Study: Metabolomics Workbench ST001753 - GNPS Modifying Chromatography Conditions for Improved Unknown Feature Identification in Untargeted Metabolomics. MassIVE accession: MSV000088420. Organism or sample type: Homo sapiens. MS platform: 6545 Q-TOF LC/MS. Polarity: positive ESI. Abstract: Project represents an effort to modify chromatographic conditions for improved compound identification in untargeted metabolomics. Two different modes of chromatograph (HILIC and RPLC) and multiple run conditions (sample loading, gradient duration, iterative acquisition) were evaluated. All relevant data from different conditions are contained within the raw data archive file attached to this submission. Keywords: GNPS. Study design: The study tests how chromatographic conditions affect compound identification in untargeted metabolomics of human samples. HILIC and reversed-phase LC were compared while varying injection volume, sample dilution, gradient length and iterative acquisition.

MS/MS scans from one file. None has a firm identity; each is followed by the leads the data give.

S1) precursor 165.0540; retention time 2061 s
{"peak_mz": [43.0185,53.0387,55.0176,55.0546,55.0638,55.9364,57.0698,63.9263,65.0392,67.0540,72.9365,77.9403,78.0462,79.0541,80.9401,81.0705,83.0497,91.0536,93.0674,102.0094,103.0522,105.0702,106.9898,109.0640,117.0584,121.0290,121.0664,121.1248,122.0294,122.9497,123.0793,128.0603,136.0184,137.0587,147.0505], "h": [732,400,487,198,102,126,136,41,77,339,122,47,202,1000,34,681,119,529,43,158,302,59,242,618,344,187,78,42,122,65,109,196,202,289,61], "assignment": ["C2H3O+","C4H5+","C3H3O+","","","","","","C5H5+","C5H7+ (loss of C4H2O3)","","","C6H6+•","C6H7+ (loss of C3H2O3)","","C6H9+ (loss of C3O3)","C5H7O+ (loss of C4H2O2)","C7H7+ (loss of C2H2O3)","","","","","","C7H9O+ (loss of C2O2)","","C7H5O2+ (loss of C2H4O)","","","","","","","","C8H9O2+ (loss of CO)",""]}
-> Ion formula probably C9H9O3+. (p = 0.81)

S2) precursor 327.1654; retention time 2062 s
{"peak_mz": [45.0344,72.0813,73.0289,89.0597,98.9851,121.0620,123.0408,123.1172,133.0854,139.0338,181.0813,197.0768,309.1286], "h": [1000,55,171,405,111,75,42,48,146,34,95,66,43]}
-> Small ions: 89.0597 C4H9O2+, 73.0289 C3H5O2+, 72.0813 C4H10N+, 45.0344 C2H5O+. Commonly read as 89.0597 (polyethylene glycol unit), though other structures fit. No formula scored well. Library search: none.

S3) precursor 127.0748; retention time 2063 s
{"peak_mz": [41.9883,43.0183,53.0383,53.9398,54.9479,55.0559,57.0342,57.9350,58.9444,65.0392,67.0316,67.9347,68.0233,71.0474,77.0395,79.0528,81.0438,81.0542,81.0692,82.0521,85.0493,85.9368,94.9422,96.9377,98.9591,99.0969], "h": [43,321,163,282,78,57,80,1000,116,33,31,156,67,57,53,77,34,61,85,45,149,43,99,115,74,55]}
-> Small ions: 68.0233 C2H2N3+, 57.0342 C3H5O+, 53.0383 C4H5+, 43.0183 C2H3O+. No formula scored well. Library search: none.

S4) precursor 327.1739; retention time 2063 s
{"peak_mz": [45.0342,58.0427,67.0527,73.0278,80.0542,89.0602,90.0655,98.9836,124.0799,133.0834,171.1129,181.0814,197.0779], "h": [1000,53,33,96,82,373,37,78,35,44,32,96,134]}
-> Small ions: 89.0602 C4H9O2+, 73.0278 C3H5O2+, 45.0342 C2H5O+. Commonly read as 89.0602 (polyethylene glycol unit), though other structures fit. No formula scored well. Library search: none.

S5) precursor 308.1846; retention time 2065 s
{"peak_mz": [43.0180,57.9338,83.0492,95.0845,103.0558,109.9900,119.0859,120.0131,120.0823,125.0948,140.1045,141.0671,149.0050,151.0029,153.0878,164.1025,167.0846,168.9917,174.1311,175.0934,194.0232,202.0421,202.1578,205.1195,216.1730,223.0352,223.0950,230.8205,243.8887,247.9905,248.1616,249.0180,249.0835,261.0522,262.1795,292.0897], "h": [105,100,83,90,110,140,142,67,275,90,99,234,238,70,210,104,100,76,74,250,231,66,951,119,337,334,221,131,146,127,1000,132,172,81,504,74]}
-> Neutral losses: CH2O2 to 262.1795, C2H4O2 to 248.1616. Small ions: 119.0859 C9H11+, 43.0180 C2H3O+. No formula scored well. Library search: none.

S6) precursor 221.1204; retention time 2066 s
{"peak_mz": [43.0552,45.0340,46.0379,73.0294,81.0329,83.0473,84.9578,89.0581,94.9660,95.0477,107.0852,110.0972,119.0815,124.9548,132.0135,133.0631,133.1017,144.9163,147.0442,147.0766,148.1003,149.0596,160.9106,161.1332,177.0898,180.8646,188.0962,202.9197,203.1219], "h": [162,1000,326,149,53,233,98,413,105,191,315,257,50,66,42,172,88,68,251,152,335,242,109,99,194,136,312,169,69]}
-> Small ions: 73.0294 C3H5O2+, 45.0340 C2H5O+, 43.0552 C3H7+. No formula scored well. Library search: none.

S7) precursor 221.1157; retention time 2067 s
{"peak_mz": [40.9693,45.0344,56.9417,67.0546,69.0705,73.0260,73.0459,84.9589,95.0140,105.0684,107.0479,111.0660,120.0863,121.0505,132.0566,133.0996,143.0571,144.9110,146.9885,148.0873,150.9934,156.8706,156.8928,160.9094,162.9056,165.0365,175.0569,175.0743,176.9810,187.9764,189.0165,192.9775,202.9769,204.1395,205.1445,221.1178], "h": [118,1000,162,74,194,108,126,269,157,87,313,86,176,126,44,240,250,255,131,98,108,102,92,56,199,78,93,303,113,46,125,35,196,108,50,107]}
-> Neutral losses: C2H6O to 175.0743. Small ions: 69.0705 C5H9+, 67.0546 C5H7+, 45.0344 C2H5O+. No formula scored well. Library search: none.

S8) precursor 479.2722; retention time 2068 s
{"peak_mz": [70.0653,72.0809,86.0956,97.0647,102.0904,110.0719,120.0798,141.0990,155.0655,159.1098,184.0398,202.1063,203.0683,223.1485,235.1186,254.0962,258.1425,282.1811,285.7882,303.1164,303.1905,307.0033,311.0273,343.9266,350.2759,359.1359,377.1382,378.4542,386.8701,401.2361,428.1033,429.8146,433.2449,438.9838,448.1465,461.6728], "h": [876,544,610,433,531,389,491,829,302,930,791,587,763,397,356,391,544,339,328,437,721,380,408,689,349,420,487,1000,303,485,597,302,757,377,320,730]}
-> Small ions: 86.0956 C5H12N+, 72.0809 C4H10N+, 70.0653 C4H8N+. Commonly read as 86.0956 (leucine or isoleucine immonium), 70.0653 (proline immonium), though other structures fit. No formula scored well. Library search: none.

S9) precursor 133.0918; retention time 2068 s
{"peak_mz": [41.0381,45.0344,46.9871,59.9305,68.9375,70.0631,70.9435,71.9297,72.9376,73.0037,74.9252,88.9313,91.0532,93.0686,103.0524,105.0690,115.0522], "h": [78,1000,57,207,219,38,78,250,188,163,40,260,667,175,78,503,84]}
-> No formula scored well. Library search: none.

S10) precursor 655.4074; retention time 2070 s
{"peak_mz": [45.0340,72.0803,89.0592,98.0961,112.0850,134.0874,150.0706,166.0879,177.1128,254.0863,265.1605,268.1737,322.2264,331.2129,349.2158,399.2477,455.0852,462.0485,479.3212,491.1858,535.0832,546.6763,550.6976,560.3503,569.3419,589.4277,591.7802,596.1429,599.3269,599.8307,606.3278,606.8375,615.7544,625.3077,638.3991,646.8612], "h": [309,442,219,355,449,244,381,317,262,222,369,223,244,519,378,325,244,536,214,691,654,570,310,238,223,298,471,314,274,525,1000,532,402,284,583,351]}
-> Small ions: 98.0961 C6H12N+, 89.0592 C4H9O2+, 72.0803 C4H10N+, 45.0340 C2H5O+. Commonly read as 89.0592 (polyethylene glycol unit), though other structures fit. No formula scored well. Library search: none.

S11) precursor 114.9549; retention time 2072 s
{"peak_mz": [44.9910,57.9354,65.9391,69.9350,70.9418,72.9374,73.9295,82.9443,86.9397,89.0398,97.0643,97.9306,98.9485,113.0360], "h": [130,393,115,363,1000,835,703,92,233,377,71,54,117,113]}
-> Likely inorganic or metal-containing ion. (p = 0.80)

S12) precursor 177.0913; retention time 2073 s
{"peak_mz": [42.0356,45.0341,47.0122,55.0558,65.0370,67.9347,77.0390,80.9747,91.0546,93.0708,95.0854,105.0669,107.0524,107.0856,108.0794,111.0074,121.0627,121.0868,131.0854,133.0671,134.0860,148.0860,149.0606], "h": [430,302,126,126,50,215,471,167,648,94,91,114,57,75,398,49,301,112,1000,184,73,89,132], "assignment": ["","C2H5O+","CH3O2+","","","","C6H5+","","C7H7+ (loss of C4H6O2)","C7H9+ (loss of C4H4O2)","C7H11+ (loss of C4H2O2)","","","C8H11+ (loss of C3H2O2)","","","","","C10H11+ (loss of CH2O2)","","","","C9H9O2+ (loss of C2H4)"]}
-> Likely formula C11H12O2 ([M+H]+, ion C11H13O2+). (p = 0.82)

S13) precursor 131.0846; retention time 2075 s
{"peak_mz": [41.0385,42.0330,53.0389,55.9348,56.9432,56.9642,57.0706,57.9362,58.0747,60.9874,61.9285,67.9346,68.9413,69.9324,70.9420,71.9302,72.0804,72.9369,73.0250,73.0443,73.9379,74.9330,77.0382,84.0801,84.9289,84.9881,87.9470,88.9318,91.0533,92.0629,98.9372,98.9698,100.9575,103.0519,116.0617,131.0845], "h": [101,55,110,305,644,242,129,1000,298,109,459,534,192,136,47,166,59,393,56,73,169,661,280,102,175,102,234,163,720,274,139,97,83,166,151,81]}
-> Small ions: 77.0382 C6H5+, 57.0706 C4H9+, 53.0389 C4H5+, 41.0385 C3H5+. No formula scored well. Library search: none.

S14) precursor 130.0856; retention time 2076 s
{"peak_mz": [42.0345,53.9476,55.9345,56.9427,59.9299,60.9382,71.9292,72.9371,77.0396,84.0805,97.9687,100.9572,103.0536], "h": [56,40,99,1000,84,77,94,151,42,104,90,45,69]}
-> Ion formula probably C6H12NO2+. The call may need more than this one scan. Much of the strong signal is not assigned to this ion.

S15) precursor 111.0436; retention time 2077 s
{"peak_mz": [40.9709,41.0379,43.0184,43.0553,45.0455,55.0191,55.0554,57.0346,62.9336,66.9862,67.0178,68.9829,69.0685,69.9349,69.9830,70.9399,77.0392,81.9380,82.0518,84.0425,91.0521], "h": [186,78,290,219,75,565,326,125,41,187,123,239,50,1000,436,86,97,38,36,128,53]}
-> Ion formula probably C6H7O2+. This scan alone may not settle the call. Much of the strong signal is not assigned to this ion.

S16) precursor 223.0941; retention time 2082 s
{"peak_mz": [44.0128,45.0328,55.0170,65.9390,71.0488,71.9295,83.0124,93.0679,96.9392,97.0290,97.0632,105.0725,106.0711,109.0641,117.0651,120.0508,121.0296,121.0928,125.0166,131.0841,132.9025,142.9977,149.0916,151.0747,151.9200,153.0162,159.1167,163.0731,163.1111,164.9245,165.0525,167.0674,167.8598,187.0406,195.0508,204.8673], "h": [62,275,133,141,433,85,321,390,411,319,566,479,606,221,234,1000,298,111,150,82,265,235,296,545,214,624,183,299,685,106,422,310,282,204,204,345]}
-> Neutral losses: C2H4O2 to 163.0731. Small ions: 117.0651 C4H9N2O2+, 97.0290 C5H5O2+, 83.0124 C4H3O2+, 55.0170 C3H3O+, 45.0328 C2H5O+. No formula scored well. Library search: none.
